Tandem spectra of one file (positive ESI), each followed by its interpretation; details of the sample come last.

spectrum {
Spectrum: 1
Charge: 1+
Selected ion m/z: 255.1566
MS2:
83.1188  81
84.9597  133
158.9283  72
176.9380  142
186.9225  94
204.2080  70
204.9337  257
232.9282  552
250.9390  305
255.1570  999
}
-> Reads as inorganic or metal-containing ion. It comes off at 211 s.

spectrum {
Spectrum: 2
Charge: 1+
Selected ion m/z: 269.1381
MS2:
53.9196  38
57.0340  38
65.9489  44
67.0547  81 "C5H7+"
79.0545  81 "C6H7+"
83.0491  48 "C5H7O+"
91.0542  262 "C7H7+"
95.0492  395 "C6H7O+"
101.0600  48 "C5H9O2+"
105.0700  221 "C8H9+"
107.0857  461 "C8H11+"
107.9140  42
111.8517  44
113.0603  42 "C6H9O2+"
121.0646  90 "C8H9O+"
121.1009  62 "C9H13+"
131.0855  999 "C10H11+"
149.0959  690 "C10H13O+"
}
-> Likely formula C14H20O5 ([M+H]+, ion C14H21O5+). It comes off at 240 s.

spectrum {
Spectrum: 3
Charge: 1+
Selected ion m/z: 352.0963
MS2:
70.0654  164 "C4H8N+"
91.0538  244 "C7H7+"
119.0730  172 "C8H9N+•"
120.0807  864 "C8H10N+"
123.0261  226 "C7H7S+"
130.0652  338 "C9H8N+"
150.0371  643 "C8H8NS+"
172.0758  168 "C11H10NO+"
173.0719  154 "C10H9N2O+"
176.0526  436 "C10H10NS+"
177.0477  268 "C9H9N2S+"
190.0862  264 "C11H12NO2+"
200.0709  490
204.0592  411 "C10H10N3S+"
205.0426  267 "C10H9N2OS+"
210.0582  261 "C10H12NO2S+"
232.0539  822 "C11H10N3OS+"
234.0997  216 "C12H14N2O3+•"
247.0535  210 "C12H11N2O2S+"
265.0640  189 "C12H13N2O3S+ loss of C3H5NO2"
274.0641  999 "C13H12N3O2S+ loss of C2H6O3"
292.0749  733 "C13H14N3O3S+ loss of C2H4O2"
}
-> Likely formula C15H17N3O5S ([M+H]+, ion C15H18N3O5S+). Class: Carboxylic acids and derivatives. It comes off at 233 s.

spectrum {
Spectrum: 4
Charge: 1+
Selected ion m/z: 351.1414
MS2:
53.0163  48
91.1258  45
115.0707  44
133.8942  58
291.1201  429 "C14H20NaO5+ loss of C2H4O2"
351.1410  999 "precursor"
}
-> Ion formula probably C16H24NaO7+. It comes off at 243 s.

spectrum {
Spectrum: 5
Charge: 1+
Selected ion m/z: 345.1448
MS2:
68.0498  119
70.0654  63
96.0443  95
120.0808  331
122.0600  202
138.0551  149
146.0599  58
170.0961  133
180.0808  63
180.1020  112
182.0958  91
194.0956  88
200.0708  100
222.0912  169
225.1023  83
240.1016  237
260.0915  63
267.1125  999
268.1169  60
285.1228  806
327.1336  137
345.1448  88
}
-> Tentative formulas, best first: C18H21N2O5+ (100% of fragment height). Top candidate: [M+H]+ of C18H20N2O5. Under C18H21N2O5+: main product ions: 327.1336 C18H19N2O4+, 285.1228 C16H17N2O3+, 267.1125 C16H15N2O2+, 260.0915 C14H14NO4+, 240.1016 C15H14NO2+, 225.1023 C14H13N2O+, 222.0912 C15H12NO+, 200.0708 C12H10NO2+, 194.0956 C14H12N+, 182.0958 C13H12N+, 180.1020 C10H14NO2+, 180.0808 C13H10N+, 170.0961 C12H12N+, 146.0599 C9H8NO+, 138.0551 C7H8NO2+, 122.0600 C7H8NO+, 120.0808 C8H10N+, 96.0443 C5H6NO+, 70.0654 C4H8N+, 68.0498 C4H6N+. Precursor loses H2O to 327.1336, C2H4O2 to 285.1228. It comes off at 213 s.

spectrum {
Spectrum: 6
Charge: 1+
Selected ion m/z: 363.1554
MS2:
68.0497  51 "C4H6N+"
69.0337  44 "C4H5O+"
86.0603  104 "C4H8NO+"
110.0598  143 "C6H8NO+"
120.0808  471 "C8H10N+"
121.0648  41 "C8H9O+"
122.0599  126 "C7H8NO+"
131.0488  43 "C9H7O+"
138.0550  158 "C7H8NO2+"
156.0655  57 "C7H10NO3+"
170.0815  104 "C8H12NO3+"
180.1016  223 "C10H14NO2+"
200.0696  218 "C12H10NO2+"
222.0919  52 "C15H12NO+"
235.1080  56 "C12H15N2O3+"
240.1037  50
267.1124  654 "C16H15N2O2+ loss of C2H8O4"
285.1228  999 "C16H17N2O3+ loss of C2H6O3"
303.1329  119 "C16H19N2O4+ loss of C2H4O2"
313.1143  45
327.1337  150 "C18H19N2O4+ loss of 2 H2O"
345.1451  388 "C18H21N2O5+ loss of H2O"
}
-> Ion formula probably C18H23N2O6+. It comes off at 213 s.

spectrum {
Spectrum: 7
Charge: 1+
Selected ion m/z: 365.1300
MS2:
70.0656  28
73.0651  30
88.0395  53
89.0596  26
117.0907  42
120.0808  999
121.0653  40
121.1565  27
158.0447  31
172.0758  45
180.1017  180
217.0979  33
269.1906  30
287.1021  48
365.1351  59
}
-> Tentative formulas, best first: C12H21N4O9+ (80% of fragment height). Low-mass fragments fit 120.0808 C8H10N+, 88.0395 C3H6NO2+. It comes off at 217 s.

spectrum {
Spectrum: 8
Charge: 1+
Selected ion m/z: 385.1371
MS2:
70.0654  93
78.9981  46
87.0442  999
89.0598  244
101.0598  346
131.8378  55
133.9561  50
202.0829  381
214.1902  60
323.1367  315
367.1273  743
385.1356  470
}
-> Tentative formulas, best first: C18H22N2NaO6+ (83% of fragment height). Precursor loses H2O to 367.1273. Low-mass fragments fit 101.0598 C5H9O2+, 89.0598 C4H9O2+, 87.0442 C4H7O2+, 70.0654 C4H8N+. It comes off at 212 s.

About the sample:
Organism: Homo sapiens
Acquired on: Q Exactive
Study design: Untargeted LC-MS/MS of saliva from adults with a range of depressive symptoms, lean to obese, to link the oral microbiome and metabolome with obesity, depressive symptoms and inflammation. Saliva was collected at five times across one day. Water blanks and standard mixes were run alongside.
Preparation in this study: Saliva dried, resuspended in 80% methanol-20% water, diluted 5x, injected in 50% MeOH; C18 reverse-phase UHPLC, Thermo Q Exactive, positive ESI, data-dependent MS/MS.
Extract: 80% methanol
Time: 12:00 h
Material: saliva
Study: SEED - Saliva Dataset
